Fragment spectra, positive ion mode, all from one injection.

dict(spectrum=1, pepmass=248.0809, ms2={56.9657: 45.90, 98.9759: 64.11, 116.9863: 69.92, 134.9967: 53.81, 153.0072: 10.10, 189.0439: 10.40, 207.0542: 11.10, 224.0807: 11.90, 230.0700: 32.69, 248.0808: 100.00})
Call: Probably not a sample metabolite as such: calcium adduct ion, CaC8H18NO5+. Confidence 0.68. CE 27.5.

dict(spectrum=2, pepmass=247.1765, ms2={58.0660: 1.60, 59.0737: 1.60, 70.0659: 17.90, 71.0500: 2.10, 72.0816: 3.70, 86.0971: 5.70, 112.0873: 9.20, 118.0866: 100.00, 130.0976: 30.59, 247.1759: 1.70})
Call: Tentative formulas, best first: C10H23N4O3+ 0.69. Top candidate: [M+H]+ of C10H22N4O3. Under C10H23N4O3+: peaks explained: 130.0976 C5H12N3O+, 118.0866 C5H12NO2+, 112.0873 C5H10N3+, 86.0971 C5H12N+, 70.0659 C4H8N+. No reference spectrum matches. CE 27.5.

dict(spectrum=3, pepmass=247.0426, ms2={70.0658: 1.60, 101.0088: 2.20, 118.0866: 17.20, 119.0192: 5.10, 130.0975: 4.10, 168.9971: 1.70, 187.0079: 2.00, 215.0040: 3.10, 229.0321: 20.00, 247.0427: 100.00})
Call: Losses from the precursor: H2O to 229.0321. Tentative formulas, best first: C5H15N2O5S2+ 0.13. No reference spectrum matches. CE 27.5.

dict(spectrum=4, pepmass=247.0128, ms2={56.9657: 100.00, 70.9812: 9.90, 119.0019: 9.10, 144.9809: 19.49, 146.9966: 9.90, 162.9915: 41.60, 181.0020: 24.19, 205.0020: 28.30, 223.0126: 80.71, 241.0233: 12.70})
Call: Probably not a sample metabolite as such: calcium adduct ion, CaC7H11O7+. Confidence 0.93. CE 27.5.

dict(spectrum=5, pepmass=246.1448, ms2={69.0707: (57.42, "C5H9+ (C5H11N3O4 lost)"), 72.0816: (62.70, "C4H10N+ (C6H10N2O4 lost)"), 86.0971: (93.51, "C5H12N+ (C5H8N2O4 lost)"), 87.0560: (75.78, "C3H7N2O+ (C7H13NO3 lost)"), 110.0241: (72.02, "C5H4NO2+ (C5H16N2O2 lost)"), 141.1023: (99.90, "C7H13N2O+ (C3H7NO3 lost)"), 166.0865: (86.18, "C9H12NO2+ (CH8N2O2 lost)"), 187.1080: (61.18, "C8H15N2O3+ (C2H5NO lost)"), 212.0919: 100.00, 229.1186: (69.58, "C10H17N2O4+ (NH3 lost)")})
Call: C10H20N3O4+; most likely C10H19N3O4 as [M+H]+. No structure assigned. Confidence 0.97. CE 27.5.
Structure candidates for C10H19N3O4 [M+H]+, most likely first: Asparaginyl-Isoleucine, CCC(C)C(NC(=O)C(N)CC(N)=O)C(=O)O: 0.18; Asn-Leu, CC(C)CC(NC(=O)C(N)CC(N)=O)C(=O)O: 0.04; other: 0.78

dict(spectrum=6, pepmass=245.1861, ms2={69.0706: 1.00, 86.0971: (100.00, "C5H12N+ (C7H13NO3 lost)"), 132.1020: 3.60, 199.1812: 1.40, 245.1862: (7.40, "C12H25N2O3+ precursor")})
Call: [M+H]+ of C12H24N2O3; a weak lead is H-Leu-Ile-OH, CCC(C)C(NC(=O)C(N)CC(C)C)C(=O)O or something close to it. Likely class: Carboxylic acids and derivatives. Confidence 0.52. CE 27.5.
Structure candidates for C12H24N2O3 [M+H]+, most likely first: Isoleucylisoleucine, CCC(C)C(N)C(=O)NC(C(=O)O)C(C)CC: 0.06; Leucylleucine, CC(C)CC(N)C(=O)NC(CC(C)C)C(=O)O: 0.05; H-Leu-Ile-OH, CCC(C)C(NC(=O)C(N)CC(C)C)C(=O)O: 0.05; H-Ile-Leu-OH, CCC(C)C(N)C(=O)NC(CC(C)C)C(=O)O: 0.04; other: 0.80

dict(spectrum=7, pepmass=244.2061, ms2={56.9657: 13.40, 81.0706: (8.30, "C6H9+ (C11H17N lost)"), 93.0705: (10.40, "C7H9+ (C10H17N lost)"), 95.0861: (11.30, "C7H11+ (C10H15N lost)"), 105.0703: (16.80, "C8H9+ (C9H17N lost)"), 107.0859: (13.31, "C8H11+ (C9H15N lost)"), 119.0858: (20.61, "C9H11+ (C8H15N lost)"), 147.1169: (10.70, "C11H15+ (C6H11N lost)"), 163.1119: 14.70, 244.2062: (100.00, "C17H26N+ precursor")})
Call: Tentative composition C17H26N+. Confidence 0.87. CE 27.5.

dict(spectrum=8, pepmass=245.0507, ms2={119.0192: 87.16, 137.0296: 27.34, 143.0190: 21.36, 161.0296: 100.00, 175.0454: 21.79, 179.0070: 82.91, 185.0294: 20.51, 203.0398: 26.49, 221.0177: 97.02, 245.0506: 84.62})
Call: Losses from the precursor: C2H2O to 203.0398, C2H4O2 to 185.0294. Formula: undetermined. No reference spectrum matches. CE 27.5.

dict(spectrum=9, pepmass=244.1116, ms2={56.9657: 3.50, 60.0817: (20.20, "C3H10N+ protonated trimethylamine"), 98.9759: 2.50, 112.0509: (50.78, "C4H6N3O+ (C6H12OS lost)"), 126.0249: (39.79, "C5H6N2S+•"), 141.0482: (100.00, "C6H9N2S+ (C4H9NO2 lost)"), 188.9707: 2.90, 200.1218: (31.81, "C9H18N3S+ (CO2 lost)"), 206.9811: 2.30, 244.1119: (10.20, "C10H18N3O2S+ precursor")})
Call: [M+H]+ of C10H17N3O2S, probably S-methyl-ergothioneine, CSc1ncc(CC(C(=O)[O-])[N+](C)(C)C)[nH]1. Confidence 0.79. CE 27.5.
Structure candidates for C10H17N3O2S [M+H]+, most likely first: S-methyl-ergothioneine, CSc1ncc(CC(C(=O)[O-])[N+](C)(C)C)[nH]1: 0.79; other: 0.21

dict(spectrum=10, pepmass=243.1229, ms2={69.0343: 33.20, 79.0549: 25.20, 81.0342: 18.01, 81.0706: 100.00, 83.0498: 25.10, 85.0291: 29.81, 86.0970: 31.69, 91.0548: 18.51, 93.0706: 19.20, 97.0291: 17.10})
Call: Losses from the precursor: C6H10O5 to 81.0706. By mass alone: 97.0291 C5H5O2+, 93.0706 C7H9+, 91.0548 C7H7+, 86.0970 C5H12N+, 85.0291 C4H5O2+, 83.0498 C5H7O+, 81.0706 C6H9+, 81.0342 C5H5O+, 79.0549 C6H7+. Often a marker: 91.0548 (benzyl or tropylium), 86.0970 (leucine or isoleucine immonium); isomers are possible. Formula: undetermined. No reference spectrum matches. CE 27.5.

dict(spectrum=11, pepmass=242.2476, ms2={55.0551: (6.70, "C4H7+ (C11H25NO lost)"), 58.0660: (7.70, "C3H8N+ (C12H24O lost)"), 67.0550: (10.20, "C5H7+ (C10H25NO lost)"), 69.0707: (7.00, "C5H9+ (C10H23NO lost)"), 81.0705: (10.00, "C6H9+ (C9H23NO lost)"), 95.0860: (10.70, "C7H11+ (C8H21NO lost)"), 98.0969: (5.30, "C6H12N+ (C9H20O lost)"), 109.1014: (4.70, "C8H13+ (C7H19NO lost)"), 224.2373: (12.81, "C15H30N+ (H2O lost)"), 242.2477: (100.00, "C15H32NO+ precursor")})
Call: C15H32NO+; most likely C15H31NO as [M+H]+. No structure assigned. Confidence 0.84. CE 27.5.

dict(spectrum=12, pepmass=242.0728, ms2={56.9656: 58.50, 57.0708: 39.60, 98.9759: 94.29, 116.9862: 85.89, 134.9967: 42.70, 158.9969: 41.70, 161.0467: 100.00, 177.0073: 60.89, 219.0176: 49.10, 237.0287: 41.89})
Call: Formula: undetermined. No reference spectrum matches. CE 27.5.

dict(spectrum=13, pepmass=241.1434, ms2={79.0549: (32.91, "C6H7+ (C7H14O4 lost)"), 85.0654: (100.00, "C5H9O+ (C8H12O3 lost)"), 93.0704: (32.10, "C7H9+ (C6H12O4 lost)"), 107.0859: (29.10, "C8H11+ (C5H10O4 lost)"), 121.1015: (32.01, "C9H13+ (C4H8O4 lost)"), 131.0856: (54.20, "C10H11+ (C3H10O4 lost)"), 145.1012: (46.80, "C11H13+ (C2H8O4 lost)"), 149.0962: (52.10, "C10H13O+ (C3H8O3 lost)"), 191.1068: (31.81, "C12H15O2+ (CH6O2 lost)"), 223.1329: (45.61, "C13H19O3+ (H2O lost)")})
Call: C13H21O4+; most likely C13H20O4 as [M+H]+. No structure assigned. Confidence 0.82. CE 27.5.
Structure candidates for C13H20O4 [M+H]+, most likely first: methyl tuberonate, COC(=O)CC1CCC(=O)C1CC=CCCO: 0.22; other: 0.78

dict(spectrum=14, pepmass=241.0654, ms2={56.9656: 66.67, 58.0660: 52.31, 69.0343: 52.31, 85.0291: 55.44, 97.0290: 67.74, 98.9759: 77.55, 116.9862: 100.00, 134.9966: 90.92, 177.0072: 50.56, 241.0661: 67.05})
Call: By mass alone: 97.0290 C5H5O2+, 85.0291 C4H5O2+. Formula: undetermined. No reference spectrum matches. CE 27.5.

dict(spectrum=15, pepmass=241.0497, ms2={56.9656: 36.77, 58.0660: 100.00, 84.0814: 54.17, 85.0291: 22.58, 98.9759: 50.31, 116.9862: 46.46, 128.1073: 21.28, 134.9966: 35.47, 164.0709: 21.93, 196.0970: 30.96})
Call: Probably not a sample metabolite as such: calcium adduct ion, CaC8H13N2O4+. Confidence 0.53. CE 27.5.

dict(spectrum=16, pepmass=239.2007, ms2={57.0708: (16.50, "C4H9+ (C11H18O2 lost)"), 67.0551: (14.10, "C5H7+ (C10H20O2 lost)"), 69.0707: (66.31, "C5H9+ (C10H18O2 lost)"), 81.0706: (66.31, "C6H9+ (C9H18O2 lost)"), 95.0861: (70.41, "C7H11+ (C8H16O2 lost)"), 137.1326: (59.28, "C10H17+ (C5H10O2 lost)"), 155.0856: 17.80, 169.1013: 100.00, 183.1170: 29.81, 197.1326: 18.01})
Call: Composition C15H27O2+; not identified further. Confidence 0.99. CE 27.5.
Structure candidates for C15H26O2 [M+H]+, most likely first: Geranyl 3-methylbutanoate, CC(C)=CCCC(C)=CCOC(=O)CC(C)C: 0.25; Linalyl isovalerate, C=CC(C)(CCC=C(C)C)OC(=O)CC(C)C: 0.16; [(2E)-3,7-dimethylocta-2,6-dienyl] pentanoate, CCCCC(=O)OCC=C(C)CCC=C(C)C: 0.09; C=C(C)C1CCC1(C)CCOC(=O)CC(C)C: 0.09; [(2E)-3,7-dimethylocta-2,6-dienyl] 2-methylbutanoate, CCC(C)C(=O)OCC=C(C)CCC=C(C)C: 0.08; other: 0.33

dict(spectrum=17, pepmass=239.1793, ms2={119.0858: (29.81, "C9H11+ (C9H12 lost)"), 133.1013: (22.20, "C10H13+ (C8H10 lost)"), 147.0804: 13.40, 155.0855: (14.50, "C12H11+ (C6H12 lost)"), 169.1012: (35.60, "C13H13+ (C5H10 lost)"), 183.1169: (44.31, "C14H15+ (C4H8 lost)"), 195.1170: (12.60, "C15H15+ (C3H8 lost)"), 197.1325: (37.30, "C15H17+ (C3H6 lost)"), 211.1481: (11.00, "C16H19+ (C2H4 lost)"), 239.1795: (100.00, "C18H23+ precursor")})
Call: Tentative composition C18H23+. Confidence 0.77. CE 27.5.

dict(spectrum=18, pepmass=239.1644, ms2={81.0706: (50.68, "C6H9+ (C8H14O3 lost)"), 83.0498: (41.70, "C5H7O+ (C9H16O2 lost)"), 95.0861: (86.82, "C7H11+ (C7H12O3 lost)"), 105.0703: (42.60, "C8H9+ (C6H14O3 lost)"), 119.0858: (55.42, "C9H11+ (C5H12O3 lost)"), 133.1013: (57.08, "C10H13+ (C4H10O3 lost)"), 147.0441: 100.00, 175.1483: (34.69, "C13H19+ (CH2O2 + H2O lost)"), 203.1432: (46.90, "C14H19O+ (2 H2O lost)"), 239.1630: (35.11, "C14H23O3+ precursor")})
Call: Composition C14H23O3+; not identified further. Confidence 1.00. CE 27.5.

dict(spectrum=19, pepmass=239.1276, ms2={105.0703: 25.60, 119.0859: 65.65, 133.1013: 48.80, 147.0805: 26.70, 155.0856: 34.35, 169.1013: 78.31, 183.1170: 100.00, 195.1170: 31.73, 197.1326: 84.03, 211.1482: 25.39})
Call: Tentative composition C13H19O4+. CE 27.5.

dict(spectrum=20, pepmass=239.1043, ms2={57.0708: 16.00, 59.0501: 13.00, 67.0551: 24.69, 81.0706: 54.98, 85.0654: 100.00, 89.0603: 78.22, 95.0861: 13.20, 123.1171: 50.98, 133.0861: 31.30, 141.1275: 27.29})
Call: Losses from the precursor: H3PO4 to 141.1275. Tentative formulas, best first: C9H20O5P+ 0.71. Top candidate: [M+H]+ of C9H19O5P. Under C9H20O5P+: fragments: 141.1275 C9H17O+, 123.1171 C9H15+, 95.0861 C7H11+, 89.0603 C4H9O2+, 85.0654 C5H9O+, 81.0706 C6H9+, 67.0551 C5H7+, 59.0501 C3H7O+, 57.0708 C4H9+. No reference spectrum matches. CE 27.5.

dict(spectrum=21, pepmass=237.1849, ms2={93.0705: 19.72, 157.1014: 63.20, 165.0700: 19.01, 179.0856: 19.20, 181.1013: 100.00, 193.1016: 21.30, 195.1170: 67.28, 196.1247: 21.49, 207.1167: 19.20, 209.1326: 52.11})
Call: Composition C15H25O2+; not identified further. Some main peaks are unassigned, so the spectrum may be mixed. CE 27.5.

dict(spectrum=22, pepmass=237.0871, ms2={56.9656: 10.30, 74.0244: (5.90, "C2H4NO2+ (C9H9NO2 lost)"), 84.0814: (6.40, "C5H10N+ (C6H3NO4 lost)"), 98.9758: 4.20, 116.9862: 4.30, 146.0601: (100.00, "C9H8NO+ (C2H5NO3 lost)"), 163.0389: (4.90, "C9H7O3+ (C2H6N2O lost)"), 172.9525: 13.50, 190.9630: 12.10, 237.0864: (6.40, "C11H13N2O4+ precursor")})
Call: Tentative composition C11H13N2O4+. Confidence 0.86. CE 27.5.

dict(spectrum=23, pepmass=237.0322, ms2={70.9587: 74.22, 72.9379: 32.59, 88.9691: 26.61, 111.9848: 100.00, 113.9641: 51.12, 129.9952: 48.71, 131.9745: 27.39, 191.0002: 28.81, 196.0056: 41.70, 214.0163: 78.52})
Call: Probably not a sample metabolite as such: iron adduct ion, FeC9H13N2O2+. Confidence 0.85. CE 27.5.

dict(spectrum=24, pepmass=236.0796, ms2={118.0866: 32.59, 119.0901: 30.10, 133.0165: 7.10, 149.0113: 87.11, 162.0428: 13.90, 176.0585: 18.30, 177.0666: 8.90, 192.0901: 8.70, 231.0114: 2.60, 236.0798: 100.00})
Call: Losses from the precursor: C2H4O2 to 176.0585. By mass alone: 118.0866 C5H12NO2+. Formula: undetermined. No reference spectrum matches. CE 27.5.

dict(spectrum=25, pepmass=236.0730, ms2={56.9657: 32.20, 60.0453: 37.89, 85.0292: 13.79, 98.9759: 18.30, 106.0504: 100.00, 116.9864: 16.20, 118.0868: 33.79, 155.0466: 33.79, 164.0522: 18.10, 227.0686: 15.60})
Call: By mass alone: 106.0504 C3H8NO3+, 85.0292 C4H5O2+. Formula: undetermined. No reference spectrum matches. CE 27.5.

dict(spectrum=26, pepmass=235.1092, ms2={57.0706: 3.90, 67.0551: (8.50, "C5H7+ (C5H13O4P lost)"), 69.0707: (11.70, "C5H9+ (C5H11O4P lost)"), 79.0548: (4.10, "C6H7+ (C4H13O4P lost)"), 81.0705: (100.00, "C6H9+ (C4H11O4P lost)"), 95.0860: (45.61, "C7H11+ (C3H9O4P lost)"), 98.9847: (4.80, "H4O4P+ (C10H16 lost)"), 109.1015: 3.00, 137.1326: (37.11, "C10H17+ (H3PO4 lost)"), 161.1217: 1.20})
Call: Tentative composition C10H20O4P+. Confidence 0.71. CE 27.5.

dict(spectrum=27, pepmass=235.1094, ms2={57.0708: (6.80, "C4H9+ (C6H11O4P lost)"), 67.0551: (11.20, "C5H7+ (C5H13O4P lost)"), 69.0707: (12.90, "C5H9+ (C5H11O4P lost)"), 79.0549: (6.90, "C6H7+ (C4H13O4P lost)"), 81.0706: (100.00, "C6H9+ (C4H11O4P lost)"), 93.0705: 2.80, 95.0861: (49.71, "C7H11+ (C3H9O4P lost)"), 98.9846: (4.90, "H4O4P+ (C10H16 lost)"), 109.1013: 3.30, 137.1325: (38.40, "C10H17+ (H3PO4 lost)")})
Call: Tentative composition C10H20O4P+. Confidence 0.71. CE 27.5.

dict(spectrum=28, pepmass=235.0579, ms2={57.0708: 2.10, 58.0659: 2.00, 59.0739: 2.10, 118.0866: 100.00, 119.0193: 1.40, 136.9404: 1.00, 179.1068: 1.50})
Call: By mass alone: 118.0866 C5H12NO2+. Tentative formulas, best first: C8H15N2O2S2+ 0.11. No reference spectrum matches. CE 27.5.

dict(spectrum=29, pepmass=234.1853, ms2={69.0708: (23.21, "C5H9+ (C10H15NO lost)"), 81.0706: (19.90, "C6H9+ (C9H15NO lost)"), 93.0705: (21.00, "C7H9+ (C8H15NO lost)"), 105.0704: (38.89, "C8H9+ (C7H15NO lost)"), 118.0866: 73.68, 119.0859: (24.90, "C9H11+ (C6H13NO lost)"), 133.1015: (24.30, "C10H13+ (C5H11NO lost)"), 161.1326: (56.10, "C12H17+ (C3H7NO lost)"), 175.1485: (21.30, "C13H19+ (C2H5NO lost)"), 234.1854: (100.00, "C15H24NO+ precursor")})
Call: Composition C15H24NO+; not identified further. Confidence 0.96. CE 27.5.
Structure candidates for C15H23NO [M+H]+, most likely first: C=C(C)C1CC(=NO)C2=CCCC(C)C2(C)C1: 0.06; CC1=CCC(C)(C)C=CC(=NO)C(C)=CCC1: 0.05; C=C1CCC23CC1C(C)(C)C2C(=NO)CC3C: 0.04; other: 0.85

dict(spectrum=30, pepmass=233.0939, ms2={55.0552: (7.00, "C4H7+ (C6H11O4P lost)"), 79.0550: (13.60, "C6H7+ (C4H11O4P lost)"), 91.0549: (19.30, "C7H7+ (C3H11O4P lost)"), 93.0705: (100.00, "C7H9+ (C3H9O4P lost)"), 95.0498: (5.20, "C6H7O+ (C4H11O3P lost)"), 105.0704: (7.00, "C8H9+ (C2H9O4P lost)"), 107.0860: (61.08, "C8H11+ (C2H7O4P lost)"), 109.0652: 3.10, 119.0858: 3.40, 135.1170: (51.12, "C10H15+ (H3PO4 lost)")})
Call: Tentative composition C10H18O4P+. Confidence 0.87. CE 27.5.

dict(spectrum=31, pepmass=233.1495, ms2={56.0504: (16.80, "C3H6N+ (C7H15NO4 lost)"), 57.0343: 3.00, 58.0660: 3.40, 74.0608: (100.00, "C3H8NO+ (C7H13NO3 lost)"), 84.0450: 3.30, 86.0971: (22.30, "C5H12N+ (C5H9NO4 lost)"), 132.1020: (19.40, "C6H14NO2+ (C4H7NO2 lost)"), 187.1442: (11.50, "C9H19N2O2+ (CH2O2 lost)"), 215.1393: (5.20, "C10H19N2O3+ (H2O lost)"), 233.1497: (17.40, "C10H21N2O4+ precursor")})
Call: C10H21N2O4+; most likely C10H20N2O4 as [M+H]+. No structure assigned. Confidence 0.99. CE 27.5.
Structure candidates for C10H20N2O4 [M+H]+, most likely first: Threonylleucine, CC(C)CC(NC(=O)C(N)C(C)O)C(=O)O: 0.30; Thr-Ile, CCC(C)C(NC(=O)C(N)C(C)O)C(=O)O: 0.10; other: 0.60

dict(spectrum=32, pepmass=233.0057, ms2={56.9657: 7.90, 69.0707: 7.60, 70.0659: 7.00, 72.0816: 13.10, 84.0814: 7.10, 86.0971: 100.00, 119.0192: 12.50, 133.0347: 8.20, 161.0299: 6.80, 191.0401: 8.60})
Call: Formula: undetermined. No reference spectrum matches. CE 27.5.

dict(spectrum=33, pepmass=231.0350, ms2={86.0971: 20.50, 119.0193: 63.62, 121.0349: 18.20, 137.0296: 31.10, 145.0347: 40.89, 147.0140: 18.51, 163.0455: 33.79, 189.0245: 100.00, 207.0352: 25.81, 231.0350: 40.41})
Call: Losses from the precursor: C2H2O to 189.0245, C3H2O3 to 145.0347. Formula: undetermined. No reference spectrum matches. CE 27.5.

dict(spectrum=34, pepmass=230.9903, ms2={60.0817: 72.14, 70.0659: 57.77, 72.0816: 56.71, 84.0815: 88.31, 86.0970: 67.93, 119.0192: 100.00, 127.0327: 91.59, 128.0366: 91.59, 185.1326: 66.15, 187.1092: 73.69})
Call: Formula: undetermined. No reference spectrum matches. CE 27.5.

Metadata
Study organism: Solidago canadensis
MS platform: Q Exactive
Data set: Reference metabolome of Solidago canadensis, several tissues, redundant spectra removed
